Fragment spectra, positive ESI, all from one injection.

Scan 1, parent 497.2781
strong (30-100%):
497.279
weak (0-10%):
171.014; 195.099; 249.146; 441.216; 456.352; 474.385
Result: Tentatively bis(2,4-ditert-butylphenyl) hydrogen phosphate, CC(C)(C)c1ccc(OP(=O)(O)Oc2ccc(C(C)(C)C)cc2C(C)(C)C)c(C(C)(C)C)c1 (C28H43O4P, [M+Na]+). Likely class: Organic phosphoric acids and derivatives. Another ion of the same compound would help confirm this. Estimated probability 0.54. Observed at 6.1 min.
Annotated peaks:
- 441.216 = C24H35NaO4P+ (loss of C4H8)
- 497.279 = C28H43NaO4P+ precursor

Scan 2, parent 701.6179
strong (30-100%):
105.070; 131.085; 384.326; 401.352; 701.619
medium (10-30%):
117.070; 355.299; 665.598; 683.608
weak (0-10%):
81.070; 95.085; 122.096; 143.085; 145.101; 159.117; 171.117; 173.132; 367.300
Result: [M+H]+ of C44H80N2O4; a weak lead is CCCCCCC(O)CCCCCCCCCCC(=O)NCc1cccc(CNC(=O)CCCCCCCCCCC(O)CCCCCC)c1 or something close to it. Estimated probability 0.52. Observed at 6.0 min.
Annotated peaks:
- 105.070 = C8H9+
- 117.070 = C9H9+
- 122.096 = C8H12N+
- 131.085 = C10H11+
- 145.101 = C11H13+
- 159.117 = C12H15+
- 355.299 = C25H39O+
- 367.300 = C26H39O+
- 384.326 = C26H42NO+
- 401.352 = C26H45N2O+
- 665.598 = C44H77N2O2+ (loss of 2 H2O)
- 683.608 = C44H79N2O3+ (loss of H2O)
- 701.619 = C44H81N2O4+ precursor
Ranked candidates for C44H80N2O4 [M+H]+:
- CCCCCCC(O)CCCCCCCCCCC(=O)NCc1cccc(CNC(=O)CCCCCCCCCCC(O)CCCCCC)c1 (0.52)
- other (0.48)

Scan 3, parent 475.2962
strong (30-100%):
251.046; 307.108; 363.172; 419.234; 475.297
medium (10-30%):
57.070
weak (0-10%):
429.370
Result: Tentatively bis(2,4-ditert-butylphenyl) hydrogen phosphate, CC(C)(C)c1ccc(OP(=O)(O)Oc2ccc(C(C)(C)C)cc2C(C)(C)C)c(C(C)(C)C)c1 (C28H43O4P, [M+H]+). Estimated probability 0.59. Observed at 6.0 min.
Annotated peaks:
- 57.070 = C4H9+
- 251.046 = C12H12O4P+
- 307.108 = C16H20O4P+ (loss of C12H24)
- 363.172 = C20H28O4P+ (loss of C8H16)
- 419.234 = C24H36O4P+ (loss of C4H8)
- 475.297 = C28H44O4P+ precursor
Ranked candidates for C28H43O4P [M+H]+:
- bis(2,4-ditert-butylphenyl) hydrogen phosphate, CC(C)(C)c1ccc(OP(=O)(O)Oc2ccc(C(C)(C)C)cc2C(C)(C)C)c(C(C)(C)C)c1 (0.59)
- other (0.41)

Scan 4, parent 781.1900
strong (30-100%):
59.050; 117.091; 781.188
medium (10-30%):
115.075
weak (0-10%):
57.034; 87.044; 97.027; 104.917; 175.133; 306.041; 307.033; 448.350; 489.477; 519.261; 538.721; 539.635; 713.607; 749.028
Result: Low-mass fragments fit 117.091 C6H13O2+, 115.075 C6H11O2+, 59.050 C3H7O+. No formula scored well. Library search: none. Observed at 6.3 min.

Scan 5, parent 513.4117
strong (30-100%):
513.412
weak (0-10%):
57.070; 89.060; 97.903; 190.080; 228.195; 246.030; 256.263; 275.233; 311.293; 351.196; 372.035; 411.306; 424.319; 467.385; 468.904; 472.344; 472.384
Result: Low-mass fragments fit 89.060 C4H9O2+, 57.070 C4H9+. Possible markers: 89.060 (polyethylene glycol unit). No formula scored well. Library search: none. Observed at 6.3 min.

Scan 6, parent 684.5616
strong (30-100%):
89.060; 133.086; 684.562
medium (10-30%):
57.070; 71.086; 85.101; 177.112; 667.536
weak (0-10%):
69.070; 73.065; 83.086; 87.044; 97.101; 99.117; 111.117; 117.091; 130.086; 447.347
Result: [M+NH4]+ of C36H74O10; a weak lead is CCCCCCCCCCCCCCCCCCOCCOCCOCCOCCOCCOCCOCCOCCOCCO or something close to it. Likely class: Organooxygen compounds. Estimated probability 0.55. Observed at 6.2 min.
Annotated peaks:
- 57.070 = C4H9+
- 71.086 = C5H11+
- 73.065 = C4H9O+
- 83.086 = C6H11+
- 85.101 = C6H13+
- 87.044 = C4H7O2+
- 97.101 = C7H13+
- 117.091 = C6H13O2+
- 667.536 = C36H75O10+ (loss of NH3)
- 684.562 = C36H78NO10+ precursor
Ranked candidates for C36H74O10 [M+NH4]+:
- CCCCCCCCCCCCCCCCCCOCCOCCOCCOCCOCCOCCOCCOCCOCCO (0.55)
- other (0.45)

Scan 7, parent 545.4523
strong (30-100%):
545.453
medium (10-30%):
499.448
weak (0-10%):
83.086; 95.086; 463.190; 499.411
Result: Precursor loses CH2O2 to 499.448. Candidate ion formulas, none certain: C30H61N2O6+ 0.87. If right, neutral C30H60N2O6, [M+H]+. If C30H61N2O6+: fragment formulas: 499.448 C29H59N2O4+, 499.411 C28H55N2O5+, 95.086 C7H11+, 83.086 C6H11+. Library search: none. Observed at 6.6 min.

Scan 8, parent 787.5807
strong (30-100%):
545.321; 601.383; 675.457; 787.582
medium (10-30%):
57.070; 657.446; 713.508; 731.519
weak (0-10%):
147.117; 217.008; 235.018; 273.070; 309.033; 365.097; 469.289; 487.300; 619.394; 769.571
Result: Precursor loses H2O to 769.571, C4H8 to 731.519. Low-mass fragments fit 147.117 C11H15+, 57.070 C4H9+. No formula scored well. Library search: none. Observed at 6.0 min.

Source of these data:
Acquired on: Q-Exactive
Run type: blank
Data set: Methylobacter Natural Product Discovery
